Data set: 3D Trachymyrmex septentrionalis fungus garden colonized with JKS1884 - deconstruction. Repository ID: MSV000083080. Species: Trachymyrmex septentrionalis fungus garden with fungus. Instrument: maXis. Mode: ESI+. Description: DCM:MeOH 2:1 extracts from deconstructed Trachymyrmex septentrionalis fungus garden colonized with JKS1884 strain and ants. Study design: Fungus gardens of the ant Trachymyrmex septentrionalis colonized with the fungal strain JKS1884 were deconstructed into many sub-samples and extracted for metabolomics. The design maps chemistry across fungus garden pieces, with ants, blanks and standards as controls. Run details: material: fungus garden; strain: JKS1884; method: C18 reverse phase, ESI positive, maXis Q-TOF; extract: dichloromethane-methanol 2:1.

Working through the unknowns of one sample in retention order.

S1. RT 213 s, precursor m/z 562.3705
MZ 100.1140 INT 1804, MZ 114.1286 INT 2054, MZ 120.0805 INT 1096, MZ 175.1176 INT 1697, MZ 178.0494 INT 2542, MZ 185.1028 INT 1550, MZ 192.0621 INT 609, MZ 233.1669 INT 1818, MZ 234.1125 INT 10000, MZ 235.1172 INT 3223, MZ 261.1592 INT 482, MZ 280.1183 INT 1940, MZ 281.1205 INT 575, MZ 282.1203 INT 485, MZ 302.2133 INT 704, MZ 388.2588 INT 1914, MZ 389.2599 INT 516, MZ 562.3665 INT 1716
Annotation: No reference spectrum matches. No confident formula. Fragments with one fitting formula: 120.0805 C8H10N+, 114.1286 C7H16N+.

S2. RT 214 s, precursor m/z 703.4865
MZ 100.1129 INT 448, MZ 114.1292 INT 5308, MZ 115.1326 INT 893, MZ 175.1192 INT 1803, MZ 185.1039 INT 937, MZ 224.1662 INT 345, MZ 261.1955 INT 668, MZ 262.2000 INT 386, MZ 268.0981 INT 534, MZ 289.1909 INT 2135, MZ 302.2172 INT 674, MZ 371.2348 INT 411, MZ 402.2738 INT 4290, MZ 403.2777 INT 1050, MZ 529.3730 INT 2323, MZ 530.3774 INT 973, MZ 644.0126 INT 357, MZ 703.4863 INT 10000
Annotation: Ion formula probably C36H63N8O6+.
Peak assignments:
100.1129 C6H14N+
175.1192 C6H15N4O2+
185.1039 C7H13N4O2+
262.2000 C9H24N7O2+
268.0981 C16H14NO3+
289.1909 C17H25N2O2+
703.4863 C36H63N8O6+ precursor
Possible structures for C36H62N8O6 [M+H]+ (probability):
CCC(C)C(C(=O)NC(CCCN=C(N)N)C(=O)O)N(C)C(=O)C(CC(C)C)NC(=O)C(Cc1ccccc1)NC(=O)C(CC(C)C)N(C)C 17%
none of these 83%

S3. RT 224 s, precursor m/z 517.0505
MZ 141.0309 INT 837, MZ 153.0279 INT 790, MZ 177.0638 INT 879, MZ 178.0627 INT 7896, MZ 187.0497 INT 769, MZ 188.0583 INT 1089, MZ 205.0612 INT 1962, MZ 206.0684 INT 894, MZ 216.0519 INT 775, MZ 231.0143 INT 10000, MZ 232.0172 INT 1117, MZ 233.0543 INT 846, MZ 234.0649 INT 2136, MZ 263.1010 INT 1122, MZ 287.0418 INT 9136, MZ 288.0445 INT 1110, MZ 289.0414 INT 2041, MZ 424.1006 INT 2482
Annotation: Ion C20H22ClN2O8S2+, likely [M+H]+ of C20H21ClN2O8S2; structure open. Likely class: Phenols.
Peak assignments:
141.0309 C4H10ClO3+
178.0627 C7H13ClNO2+
187.0497 C10H7N2O2+
188.0583 C10H8N2O2+•
205.0612 C10H9N2O3+
216.0519 C9H14NOS2+
233.0543 C5H14ClN2O6+
Possible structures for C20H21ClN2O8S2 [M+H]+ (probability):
COc1ccc(C2SSC34CC5(O)C(Cl)C=CC(O)C5ON3C(=O)C2NC4=O)c(O)c1OC 41%
COc1cc(C2SSC34CC5(O)C(Cl)C=CC(O)C5ON3C(=O)C2NC4=O)cc(O)c1OC 7%
COc1cc(OC)c(O)c(C2SSC34CC5(O)C(Cl)C=CC(O)C5ON3C(=O)C2NC4=O)c1 6%
none of these 46%

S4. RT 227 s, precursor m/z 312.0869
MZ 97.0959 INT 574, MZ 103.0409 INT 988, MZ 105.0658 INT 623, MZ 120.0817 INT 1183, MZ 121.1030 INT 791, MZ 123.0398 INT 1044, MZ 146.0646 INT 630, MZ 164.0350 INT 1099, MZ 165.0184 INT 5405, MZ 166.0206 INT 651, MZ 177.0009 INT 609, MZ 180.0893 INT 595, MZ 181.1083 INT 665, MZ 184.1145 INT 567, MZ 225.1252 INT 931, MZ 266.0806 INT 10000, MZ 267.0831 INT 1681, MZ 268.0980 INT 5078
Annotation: Ion formula probably C17H14NO5+.
Peak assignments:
164.0350 C8H6NO3+
165.0184 C8H5O4+
266.0806 C16H12NO3+ (CH2O2 lost)
268.0980 C16H14NO3+ (CO2 lost)

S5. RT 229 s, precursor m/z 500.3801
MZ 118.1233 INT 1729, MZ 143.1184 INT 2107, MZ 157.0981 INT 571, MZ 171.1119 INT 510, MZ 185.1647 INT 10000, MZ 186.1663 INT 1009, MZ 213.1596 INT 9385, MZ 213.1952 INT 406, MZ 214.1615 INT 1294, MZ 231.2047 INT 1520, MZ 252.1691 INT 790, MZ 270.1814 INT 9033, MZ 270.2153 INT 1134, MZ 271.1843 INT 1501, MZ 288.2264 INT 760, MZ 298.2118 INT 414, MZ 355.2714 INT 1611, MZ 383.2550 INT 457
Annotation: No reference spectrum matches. No confident formula. Fragments with one fitting formula: 143.1184 C7H15N2O+, 118.1233 C6H16NO+.

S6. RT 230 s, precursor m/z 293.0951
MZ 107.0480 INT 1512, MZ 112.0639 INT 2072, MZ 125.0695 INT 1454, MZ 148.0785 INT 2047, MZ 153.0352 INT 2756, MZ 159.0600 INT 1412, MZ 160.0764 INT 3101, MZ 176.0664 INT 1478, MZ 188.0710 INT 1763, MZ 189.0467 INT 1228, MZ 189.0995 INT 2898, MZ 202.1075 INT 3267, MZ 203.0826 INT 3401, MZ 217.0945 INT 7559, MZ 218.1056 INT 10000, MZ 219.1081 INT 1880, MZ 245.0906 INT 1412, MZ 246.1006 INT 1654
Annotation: Ion C14H17N2O3S+, likely [M+H]+ of C14H16N2O3S; structure open.

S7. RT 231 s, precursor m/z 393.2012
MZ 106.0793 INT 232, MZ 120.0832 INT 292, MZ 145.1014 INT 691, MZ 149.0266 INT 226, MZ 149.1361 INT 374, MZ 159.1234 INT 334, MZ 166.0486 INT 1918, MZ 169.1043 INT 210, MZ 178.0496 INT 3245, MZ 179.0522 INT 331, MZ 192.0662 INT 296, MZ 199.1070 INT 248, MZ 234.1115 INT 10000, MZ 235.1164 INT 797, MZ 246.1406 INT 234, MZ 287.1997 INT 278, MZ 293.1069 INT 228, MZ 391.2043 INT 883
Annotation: Ion C20H29N2O6+, likely [M+H]+ of C20H28N2O6; structure open. Likely class: Carboxylic acids and derivatives.
Peak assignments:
145.1014 C11H13+
178.0496 C9H8NO3+

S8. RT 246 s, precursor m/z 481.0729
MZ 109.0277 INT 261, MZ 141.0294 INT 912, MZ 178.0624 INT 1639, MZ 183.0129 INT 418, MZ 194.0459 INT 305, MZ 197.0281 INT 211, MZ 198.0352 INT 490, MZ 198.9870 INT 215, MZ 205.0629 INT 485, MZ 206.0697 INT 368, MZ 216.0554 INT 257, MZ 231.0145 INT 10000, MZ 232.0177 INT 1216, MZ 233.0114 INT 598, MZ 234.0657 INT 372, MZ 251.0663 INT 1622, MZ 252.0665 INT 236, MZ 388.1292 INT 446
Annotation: Ion C20H21N2O8S2+, likely [M+H]+ of C20H20N2O8S2; structure open.
Peak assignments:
141.0294 C5H5N2O3+
178.0624 C10H10O3+•
183.0129 C4H7O8+
233.0114 C8H9O6S+
Possible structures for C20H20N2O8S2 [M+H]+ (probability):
Gliovirin, COc1ccc(C2SSC34CC56OC5C=CC(O)C6ON3C(=O)C2NC4=O)c(O)c1OC 18%
COc1ccc(C2SC3NC(=O)C4(CC56OC5C=CC(O)C6ON4C3=O)S2)c(O)c1OC 6%
none of these 76%

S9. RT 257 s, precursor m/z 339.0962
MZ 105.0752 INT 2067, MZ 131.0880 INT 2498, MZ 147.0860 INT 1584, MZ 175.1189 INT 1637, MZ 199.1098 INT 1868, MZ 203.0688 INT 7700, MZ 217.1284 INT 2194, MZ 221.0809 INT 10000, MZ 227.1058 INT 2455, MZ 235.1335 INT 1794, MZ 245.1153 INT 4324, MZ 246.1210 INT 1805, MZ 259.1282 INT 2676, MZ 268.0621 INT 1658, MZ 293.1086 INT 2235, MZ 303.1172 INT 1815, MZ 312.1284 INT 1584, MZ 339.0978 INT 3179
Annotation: Ion C15H21ClNaO5+, likely [M+Na]+ of C15H21ClO5; structure open.

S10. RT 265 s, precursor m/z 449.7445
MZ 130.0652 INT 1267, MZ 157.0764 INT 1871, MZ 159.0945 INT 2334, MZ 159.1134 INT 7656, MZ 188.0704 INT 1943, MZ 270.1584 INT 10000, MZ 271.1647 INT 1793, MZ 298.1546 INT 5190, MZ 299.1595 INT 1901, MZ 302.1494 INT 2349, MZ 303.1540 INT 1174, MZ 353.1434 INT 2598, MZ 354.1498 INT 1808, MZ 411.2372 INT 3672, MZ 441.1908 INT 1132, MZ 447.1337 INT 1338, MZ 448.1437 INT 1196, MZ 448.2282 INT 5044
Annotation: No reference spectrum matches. No confident formula. Fragments with one fitting formula: 157.0764 C10H9N2+, 130.0652 C9H8N+.

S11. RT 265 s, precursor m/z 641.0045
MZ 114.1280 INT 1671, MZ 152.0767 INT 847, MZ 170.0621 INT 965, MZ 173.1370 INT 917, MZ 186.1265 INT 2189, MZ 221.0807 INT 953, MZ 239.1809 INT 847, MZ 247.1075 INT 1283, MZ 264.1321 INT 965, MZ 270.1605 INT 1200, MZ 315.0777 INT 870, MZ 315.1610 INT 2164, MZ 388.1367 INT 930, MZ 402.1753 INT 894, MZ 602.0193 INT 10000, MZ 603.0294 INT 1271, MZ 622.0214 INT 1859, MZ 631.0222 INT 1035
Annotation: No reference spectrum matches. No confident formula. Fragments with one fitting formula: 114.1280 C7H16N+.

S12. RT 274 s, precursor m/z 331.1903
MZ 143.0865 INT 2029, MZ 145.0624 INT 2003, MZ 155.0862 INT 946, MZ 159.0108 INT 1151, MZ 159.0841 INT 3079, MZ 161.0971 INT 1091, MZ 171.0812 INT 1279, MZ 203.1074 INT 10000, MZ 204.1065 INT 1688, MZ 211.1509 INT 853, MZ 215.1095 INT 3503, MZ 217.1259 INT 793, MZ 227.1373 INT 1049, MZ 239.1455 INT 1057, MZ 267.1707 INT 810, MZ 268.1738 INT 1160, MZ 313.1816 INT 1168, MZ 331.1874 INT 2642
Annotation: Ion C20H27O4+, likely [M+H]+ of C20H26O4; structure open.
Peak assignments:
143.0865 C11H11+
155.0862 C12H11+
161.0971 C11H13O+
171.0812 C12H11O+
203.1074 C13H15O2+
313.1816 C20H25O3+ (H2O lost)
331.1874 C20H27O4+ precursor

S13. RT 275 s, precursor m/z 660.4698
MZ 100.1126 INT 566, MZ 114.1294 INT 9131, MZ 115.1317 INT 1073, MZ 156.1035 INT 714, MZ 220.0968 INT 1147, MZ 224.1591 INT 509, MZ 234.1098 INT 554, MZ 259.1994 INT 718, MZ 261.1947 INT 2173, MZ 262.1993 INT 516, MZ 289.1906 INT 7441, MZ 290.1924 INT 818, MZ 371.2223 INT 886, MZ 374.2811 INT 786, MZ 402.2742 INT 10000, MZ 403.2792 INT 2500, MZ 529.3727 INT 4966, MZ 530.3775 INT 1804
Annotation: Ion formula probably C36H62N5O6+.
Peak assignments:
100.1126 C6H14N+
220.0968 C12H14NO3+
234.1098 C8H16N3O5+
289.1906 C17H25N2O2+
371.2223 C23H31O4+
374.2811 C22H36N3O2+
402.2742 C23H36N3O3+

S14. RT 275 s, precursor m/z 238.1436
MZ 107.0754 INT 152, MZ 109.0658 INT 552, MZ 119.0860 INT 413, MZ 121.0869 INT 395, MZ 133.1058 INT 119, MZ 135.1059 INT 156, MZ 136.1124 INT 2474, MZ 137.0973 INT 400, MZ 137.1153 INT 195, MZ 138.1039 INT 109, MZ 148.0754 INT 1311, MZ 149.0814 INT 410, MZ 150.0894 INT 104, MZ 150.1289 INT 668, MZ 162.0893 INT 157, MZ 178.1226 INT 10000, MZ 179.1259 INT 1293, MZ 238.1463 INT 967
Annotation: Ion C13H20NO3+, likely [M+H]+ of C13H19NO3; structure open.
Peak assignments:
109.0658 C7H9O+
119.0860 C9H11+
136.1124 C9H14N+
148.0754 C9H10NO+ (C4H10O2 lost)
150.1289 C10H16N+ (C3H4O3 lost)
178.1226 C11H16NO+ (C2H4O2 lost)
238.1463 C13H20NO3+ precursor

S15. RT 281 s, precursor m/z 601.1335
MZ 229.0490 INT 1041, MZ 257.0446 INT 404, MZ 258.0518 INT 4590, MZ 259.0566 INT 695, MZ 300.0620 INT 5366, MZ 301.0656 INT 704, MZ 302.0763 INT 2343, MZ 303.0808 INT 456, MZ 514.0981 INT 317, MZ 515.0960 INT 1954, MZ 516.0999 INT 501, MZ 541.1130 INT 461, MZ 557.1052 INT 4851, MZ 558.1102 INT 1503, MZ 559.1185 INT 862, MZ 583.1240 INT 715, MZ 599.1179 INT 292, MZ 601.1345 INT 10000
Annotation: [M+H]+ of C32H24O12, probably CC(=O)Cc1cc(=O)c2c(O)c3c(O)cc(O)c(-c4c(O)cc(O)c5c(O)c6c(=O)cc(CC(C)O)oc6cc45)c3cc2o1. Likely class: Naphthopyrans.
Peak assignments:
229.0490 C13H9O4+
257.0446 C14H9O5+
258.0518 C14H10O5+•
300.0620 C16H12O6+•
515.0960 C28H19O10+ (C4H6O2 lost)
541.1130 C30H21O10+ (C2H4O2 lost)
583.1240 C32H23O11+ (H2O lost)
601.1345 C32H25O12+ precursor
Possible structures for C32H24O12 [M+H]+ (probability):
CC(=O)Cc1cc(=O)c2c(O)c3c(O)cc(O)c(-c4c(O)cc(O)c5c(O)c6c(=O)cc(CC(C)O)oc6cc45)c3cc2o1 71%
none of these 29%
